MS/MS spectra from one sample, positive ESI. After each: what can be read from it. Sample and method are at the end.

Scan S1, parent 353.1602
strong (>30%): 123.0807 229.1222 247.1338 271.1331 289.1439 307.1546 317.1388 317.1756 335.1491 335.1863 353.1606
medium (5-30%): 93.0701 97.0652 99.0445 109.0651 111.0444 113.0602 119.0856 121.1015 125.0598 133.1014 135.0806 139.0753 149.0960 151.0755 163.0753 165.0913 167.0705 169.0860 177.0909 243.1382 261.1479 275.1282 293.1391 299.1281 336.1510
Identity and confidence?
C18H25O7+; most likely C18H24O7 as [M+H]+. No structure assigned. Confidence 0.83. Retention time: 257 s.

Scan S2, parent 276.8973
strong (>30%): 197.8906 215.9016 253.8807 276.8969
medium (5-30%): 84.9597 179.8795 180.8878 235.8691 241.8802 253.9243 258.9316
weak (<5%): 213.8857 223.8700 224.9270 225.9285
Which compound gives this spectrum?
Reads as inorganic or metal-containing ion. Confidence 0.80. Retention time: 44 s.

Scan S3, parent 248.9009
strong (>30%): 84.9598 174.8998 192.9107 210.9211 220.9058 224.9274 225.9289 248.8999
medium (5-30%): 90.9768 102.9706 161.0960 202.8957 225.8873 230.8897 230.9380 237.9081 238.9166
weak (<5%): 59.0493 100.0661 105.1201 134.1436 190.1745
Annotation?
Reads as inorganic or metal-containing ion. Confidence 0.80. Retention time: 45 s.

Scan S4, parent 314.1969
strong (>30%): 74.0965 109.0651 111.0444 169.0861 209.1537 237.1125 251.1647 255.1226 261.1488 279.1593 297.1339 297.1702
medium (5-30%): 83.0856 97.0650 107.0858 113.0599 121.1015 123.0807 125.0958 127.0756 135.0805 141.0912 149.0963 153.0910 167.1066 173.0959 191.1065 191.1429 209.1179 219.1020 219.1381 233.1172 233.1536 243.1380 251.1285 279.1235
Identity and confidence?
Ion formula probably C16H28NO5+. Confidence 0.79. Retention time: 305 s.

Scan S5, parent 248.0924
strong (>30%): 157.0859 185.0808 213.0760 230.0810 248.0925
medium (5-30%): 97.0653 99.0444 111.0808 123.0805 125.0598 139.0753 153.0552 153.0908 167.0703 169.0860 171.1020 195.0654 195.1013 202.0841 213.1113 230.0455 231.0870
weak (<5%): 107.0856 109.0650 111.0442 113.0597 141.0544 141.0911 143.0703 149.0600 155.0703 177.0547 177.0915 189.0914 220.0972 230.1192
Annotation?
C13H14NO4+; most likely C13H13NO4 as [M+H]+. No structure assigned. Retention time: 162 s.

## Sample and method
Species named by the depositors: Cyanobacteria
Acquired on: Q Exactive
Preparation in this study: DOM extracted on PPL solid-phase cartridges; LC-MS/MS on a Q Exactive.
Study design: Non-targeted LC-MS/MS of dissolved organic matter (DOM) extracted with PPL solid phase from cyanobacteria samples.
Material: dissolved organic matter PPL extract
Extract: PPL solid phase extraction
Project: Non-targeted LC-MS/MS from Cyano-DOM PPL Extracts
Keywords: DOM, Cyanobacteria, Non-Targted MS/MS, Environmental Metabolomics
